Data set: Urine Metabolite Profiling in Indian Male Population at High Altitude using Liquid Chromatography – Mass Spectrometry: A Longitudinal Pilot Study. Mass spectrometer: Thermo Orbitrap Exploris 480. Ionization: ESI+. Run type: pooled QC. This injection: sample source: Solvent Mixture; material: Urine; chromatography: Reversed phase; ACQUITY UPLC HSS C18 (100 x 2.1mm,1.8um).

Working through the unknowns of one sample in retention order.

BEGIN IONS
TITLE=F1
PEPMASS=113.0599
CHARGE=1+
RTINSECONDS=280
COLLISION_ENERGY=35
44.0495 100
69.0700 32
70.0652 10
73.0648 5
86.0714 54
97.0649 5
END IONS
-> Mass differences fit CO2 to 69.0700. Small ions: 97.0649 C6H9O+, 69.0700 C5H9+, 44.0495 C2H6N+. No formula scored well. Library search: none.

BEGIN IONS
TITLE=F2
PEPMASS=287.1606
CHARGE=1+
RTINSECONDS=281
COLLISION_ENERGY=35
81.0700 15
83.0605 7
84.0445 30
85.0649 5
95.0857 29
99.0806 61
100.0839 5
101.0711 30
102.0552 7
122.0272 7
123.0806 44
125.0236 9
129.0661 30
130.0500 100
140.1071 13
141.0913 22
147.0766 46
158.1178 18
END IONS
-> Mass differences fit C5H7NO3 to 158.1178. Main product ions: 130.0500 C5H8NO3+, 99.0806 C6H11O+. C13H23N2O5+; most likely C13H22N2O5 as [M+H]+. No structure assigned. Likely class: Carboxylic acids and derivatives. (p = 0.81)

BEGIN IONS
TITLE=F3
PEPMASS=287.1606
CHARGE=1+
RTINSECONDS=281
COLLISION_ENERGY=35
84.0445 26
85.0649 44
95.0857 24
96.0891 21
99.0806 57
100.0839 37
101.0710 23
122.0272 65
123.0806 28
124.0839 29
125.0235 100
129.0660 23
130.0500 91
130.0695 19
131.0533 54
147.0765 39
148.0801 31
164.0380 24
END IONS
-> Main product ions: 130.0500 C5H8NO3+, 125.0235 C6H5O3+. C13H23N2O5+; most likely C13H22N2O5 as [M+H]+. No structure assigned. Likely class: Carboxylic acids and derivatives. (p = 0.81)

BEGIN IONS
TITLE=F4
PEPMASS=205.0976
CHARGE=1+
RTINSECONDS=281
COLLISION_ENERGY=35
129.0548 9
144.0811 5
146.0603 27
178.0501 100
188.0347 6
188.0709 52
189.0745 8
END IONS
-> Mass differences fit NH3 to 188.0709. Likely Tryptophan, NC(Cc1c[nH]c2ccccc12)C(=O)O (C11H12N2O2, [M+H]+). Much of the strong signal is not assigned to this ion.

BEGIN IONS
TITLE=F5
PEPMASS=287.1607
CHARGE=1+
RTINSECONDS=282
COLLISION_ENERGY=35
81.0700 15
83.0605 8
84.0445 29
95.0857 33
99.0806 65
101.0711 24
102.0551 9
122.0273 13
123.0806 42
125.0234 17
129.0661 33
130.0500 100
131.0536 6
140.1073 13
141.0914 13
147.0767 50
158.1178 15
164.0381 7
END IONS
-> Mass differences fit C5H7NO3 to 158.1178. Peaks explained: 147.0767 C5H11N2O3+, 130.0500 C5H8NO3+, 129.0661 C5H9N2O2+, 123.0806 C8H11O+, 99.0806 C6H11O+, 95.0857 C7H11+. C13H23N2O5+; most likely C13H22N2O5 as [M+H]+. No structure assigned. Likely class: Carboxylic acids and derivatives. (p = 0.81)

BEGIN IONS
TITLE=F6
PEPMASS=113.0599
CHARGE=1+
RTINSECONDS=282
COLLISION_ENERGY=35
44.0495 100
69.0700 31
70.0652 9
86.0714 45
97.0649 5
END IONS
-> Mass differences fit CO2 to 69.0700. Ion formula C6H9O2+; adduct and structure open. May be an in-source fragment. Much of the strong signal is not assigned to this ion.

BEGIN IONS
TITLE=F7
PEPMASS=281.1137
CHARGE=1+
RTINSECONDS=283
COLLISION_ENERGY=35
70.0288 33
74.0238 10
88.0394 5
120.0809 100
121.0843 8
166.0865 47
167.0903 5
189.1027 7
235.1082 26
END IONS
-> Mass differences fit CH2O2 to 235.1082. Peaks explained: 166.0865 C9H12NO2+, 120.0809 C8H10N+. [M+H]+ of C13H16N2O5; best candidate, uncertain: beta-aspartyl-phenylalanine, NC(CC(=O)NC(Cc1ccccc1)C(=O)O)C(=O)O. (p = 0.62).
Possible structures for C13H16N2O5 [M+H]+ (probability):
- beta-aspartyl-phenylalanine, NC(CC(=O)NC(Cc1ccccc1)C(=O)O)C(=O)O 0.62
- Asp-Phe, NC(CC(=O)O)C(=O)NC(Cc1ccccc1)C(=O)O 0.05
- not listed 0.33

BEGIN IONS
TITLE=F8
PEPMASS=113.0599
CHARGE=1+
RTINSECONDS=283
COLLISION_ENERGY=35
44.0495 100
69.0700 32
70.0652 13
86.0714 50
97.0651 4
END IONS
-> Mass differences fit CO2 to 69.0700. Small ions: 69.0700 C5H9+, 44.0495 C2H6N+. No formula scored well. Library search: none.
